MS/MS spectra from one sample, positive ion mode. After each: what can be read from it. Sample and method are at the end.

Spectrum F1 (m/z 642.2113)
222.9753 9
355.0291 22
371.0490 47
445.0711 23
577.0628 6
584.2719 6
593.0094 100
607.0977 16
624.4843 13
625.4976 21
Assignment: Likely siloxane background ion. This scan alone may not settle the call. Observed at 790 s.

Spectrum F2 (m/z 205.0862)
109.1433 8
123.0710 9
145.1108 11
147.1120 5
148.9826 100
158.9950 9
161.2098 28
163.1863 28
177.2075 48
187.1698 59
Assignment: Composition C12H13O3+; not identified further. This scan alone may not settle the call. Much of the strong signal is not assigned to this ion. Observed at 836 s.

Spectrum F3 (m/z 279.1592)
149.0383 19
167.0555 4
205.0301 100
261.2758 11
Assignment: Tentative composition C16H23O4+. Much of the strong signal is not assigned to this ion. Observed at 809 s.

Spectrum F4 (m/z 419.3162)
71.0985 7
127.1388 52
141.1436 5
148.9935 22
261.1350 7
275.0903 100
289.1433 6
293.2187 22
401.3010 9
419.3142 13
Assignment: Composition C26H43O4+; not identified further. This scan alone may not settle the call. Much of the strong signal is not assigned to this ion. Observed at 835 s.

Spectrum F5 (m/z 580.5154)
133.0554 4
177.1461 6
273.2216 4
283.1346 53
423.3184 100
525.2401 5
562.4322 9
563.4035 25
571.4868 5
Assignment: Tentative composition C32H70NO7+. This scan alone may not settle the call. Observed at 798 s.

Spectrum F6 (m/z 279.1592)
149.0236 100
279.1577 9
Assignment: Tentatively Dibutyl phthalate, CCCCOC(=O)c1ccccc1C(=O)OCCCC or a related isomer (C16H22O4, [M+H]+). Class: Benzene and substituted derivatives. Observed at 769 s.
Peaks: 149.0236: C8H5O3+; 279.1577: C16H23O4+ precursor
Ranked candidates for C16H22O4 [M+H]+: Dibutyl phthalate, CCCCOC(=O)c1ccccc1C(=O)OCCCC, p=0.51; Diisobutyl phthalate, CC(C)COC(=O)c1ccccc1C(=O)OCC(C)C, p=0.07; MEHP, CCCCC(CC)COC(=O)c1ccccc1C(=O)O, p=0.05; other, p=0.37

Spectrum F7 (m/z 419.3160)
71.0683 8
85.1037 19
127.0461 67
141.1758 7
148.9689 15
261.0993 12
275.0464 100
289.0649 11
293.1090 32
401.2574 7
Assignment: Tentative composition C26H43O4+. This scan alone may not settle the call. Much of the strong signal is not assigned to this ion. Observed at 814 s.

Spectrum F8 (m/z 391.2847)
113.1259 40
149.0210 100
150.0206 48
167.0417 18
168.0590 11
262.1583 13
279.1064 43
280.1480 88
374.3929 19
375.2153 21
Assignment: Tentative composition C24H39O4+. Much of the strong signal is not assigned to this ion. Observed at 802 s.

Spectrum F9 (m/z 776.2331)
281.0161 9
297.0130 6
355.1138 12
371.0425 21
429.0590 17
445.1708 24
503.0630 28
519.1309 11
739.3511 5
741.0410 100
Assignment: Likely siloxane background ion. This scan alone may not settle the call. Observed at 827 s.

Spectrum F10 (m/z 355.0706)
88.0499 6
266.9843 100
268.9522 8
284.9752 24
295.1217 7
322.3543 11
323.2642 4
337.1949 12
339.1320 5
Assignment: Likely siloxane background ion. This scan alone may not settle the call. Observed at 784 s.

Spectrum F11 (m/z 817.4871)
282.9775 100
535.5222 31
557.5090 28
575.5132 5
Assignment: Tentative composition C40H75NaO13P+. This scan alone may not settle the call. Observed at 810 s.

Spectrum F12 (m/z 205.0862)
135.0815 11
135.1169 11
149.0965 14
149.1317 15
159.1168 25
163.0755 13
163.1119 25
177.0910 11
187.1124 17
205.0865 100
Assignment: Tentative composition C12H13O3+. This scan alone may not settle the call. Observed at 795 s.

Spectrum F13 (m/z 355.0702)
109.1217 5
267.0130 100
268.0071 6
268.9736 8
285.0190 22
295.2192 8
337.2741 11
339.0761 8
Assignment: Likely siloxane background ion. This scan alone may not settle the call. Observed at 826 s.

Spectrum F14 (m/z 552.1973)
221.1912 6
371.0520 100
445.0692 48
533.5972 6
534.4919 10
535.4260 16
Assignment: Likely siloxane background ion. This scan alone may not settle the call. Observed at 841 s.

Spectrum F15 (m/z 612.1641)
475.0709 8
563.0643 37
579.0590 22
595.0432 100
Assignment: Likely siloxane background ion. This scan alone may not settle the call. Observed at 839 s.

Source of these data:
Sample origin: Homo sapiens
Mass spectrometer: LTQ Velos ETD
Run details: method: LC-MS/MS lipidomics, positive mode; clinical group: reference population, no known metabolic disease; material: cerebrospinal fluid
Title: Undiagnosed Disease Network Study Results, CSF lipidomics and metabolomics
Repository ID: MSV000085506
